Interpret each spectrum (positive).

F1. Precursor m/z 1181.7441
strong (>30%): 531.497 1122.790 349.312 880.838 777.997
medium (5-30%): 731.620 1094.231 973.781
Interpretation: Ion formula probably C59H109N2O21+. It comes off at 2840 s.

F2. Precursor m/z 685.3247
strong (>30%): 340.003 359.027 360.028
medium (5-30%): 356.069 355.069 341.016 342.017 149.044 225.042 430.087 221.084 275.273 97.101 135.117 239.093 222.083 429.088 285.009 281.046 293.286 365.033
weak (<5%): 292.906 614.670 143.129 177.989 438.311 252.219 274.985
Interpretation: Likely siloxane background ion. (p = 0.95). It comes off at 2888 s.

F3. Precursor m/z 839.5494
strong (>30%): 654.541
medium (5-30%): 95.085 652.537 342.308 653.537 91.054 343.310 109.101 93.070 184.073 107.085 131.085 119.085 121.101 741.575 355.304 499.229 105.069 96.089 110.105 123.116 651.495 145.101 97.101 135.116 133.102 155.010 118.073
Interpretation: Fragments with one fitting formula: 145.101 C11H13+, 135.116 C10H15+, 131.085 C10H11+, 123.116 C9H15+, 121.101 C9H13+, 119.085 C9H11+, 109.101 C8H13+, 107.085 C8H11+, 105.069 C8H9+, 97.101 C7H13+, 95.085 C7H11+, 93.070 C7H9+, 91.054 C7H7+. Often a marker: 91.054 (benzyl or tropylium); isomers are possible. Formula: undetermined. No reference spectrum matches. It comes off at 2936 s.

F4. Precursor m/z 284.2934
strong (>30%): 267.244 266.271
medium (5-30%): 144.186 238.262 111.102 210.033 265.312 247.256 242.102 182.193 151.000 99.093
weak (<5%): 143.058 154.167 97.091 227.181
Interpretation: Ion formula probably C18H38NO+. It comes off at 3029 s.

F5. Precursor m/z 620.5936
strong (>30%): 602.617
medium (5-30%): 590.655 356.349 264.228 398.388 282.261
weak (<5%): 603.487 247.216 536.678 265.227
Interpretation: Likely inorganic or metal-containing ion. (p = 0.80). It comes off at 3614 s.

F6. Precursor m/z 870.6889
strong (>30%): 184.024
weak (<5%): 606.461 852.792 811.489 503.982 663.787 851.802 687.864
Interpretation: Ion formula probably C50H97NO8P+. (p = 0.59). It comes off at 3759 s.
Peaks: 184.024 C7H6NO5+

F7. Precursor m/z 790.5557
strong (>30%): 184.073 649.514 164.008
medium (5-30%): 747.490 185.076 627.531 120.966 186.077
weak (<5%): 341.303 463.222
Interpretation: A weak lead: PS 36:1, C42H80NO10P, [M+H]+. The call may need more than this one scan. (p = 0.56). It comes off at 4119 s.
Peaks: 184.073 C5H15NO4P+; 627.531 C41H71O4+ (loss of CH10NO6P); 649.514 C36H74O7P+ (loss of C6H7NO3)

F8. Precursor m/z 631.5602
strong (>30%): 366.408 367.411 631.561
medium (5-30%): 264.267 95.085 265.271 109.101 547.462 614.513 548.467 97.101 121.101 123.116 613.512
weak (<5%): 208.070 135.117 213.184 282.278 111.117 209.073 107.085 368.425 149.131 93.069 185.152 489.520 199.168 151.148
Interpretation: Ion formula probably C39H76NaO4+. Another ion of the same compound would help confirm this. It comes off at 4140 s.

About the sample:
Source: Mus musculus
Mass spectrometer: LTQ Orbitrap Velos
Sample: method: LC-MS/MS lipidomics, positive mode, C18 150 mm; treatment: West Nile virus E218A mutant; strain: C57BL/6J; time: 2 days; extract: MPLEx chloroform/methanol, lipid phase; material: brain cortex
Dataset: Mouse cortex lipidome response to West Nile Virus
Keywords: omics, lipidomics, WNV
Accession: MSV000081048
